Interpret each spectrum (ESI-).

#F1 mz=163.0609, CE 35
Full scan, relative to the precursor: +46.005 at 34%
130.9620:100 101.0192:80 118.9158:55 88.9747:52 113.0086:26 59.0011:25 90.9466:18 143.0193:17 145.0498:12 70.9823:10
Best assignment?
Tentative composition C6H11O5-. Some main peaks are unassigned, so the spectrum may be mixed. RT = 491 s

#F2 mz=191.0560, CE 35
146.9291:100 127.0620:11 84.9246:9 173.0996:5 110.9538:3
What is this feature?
Tentative composition C7H11O6-. This scan alone may not settle the call. Some main peaks are unassigned, so the spectrum may be mixed. The spectrum may be mixed. RT = 494 s

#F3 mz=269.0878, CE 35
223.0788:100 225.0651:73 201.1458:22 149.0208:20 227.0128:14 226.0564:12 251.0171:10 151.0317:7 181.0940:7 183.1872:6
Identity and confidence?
Tentative composition C9H17O9-. Another ion of the same compound would help confirm this. The spectrum may be mixed. RT = 526 s

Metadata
Listed for the study as a whole: Petroselinum crispum, blank sample
MS platform: LTQ-FT (Thermo Fisher Scientific)
Sample: cultivar: Paramount; treatment: greenhouse grown, 34S labeled; tissue: shoot
Study: LC-MS analysis of parsley
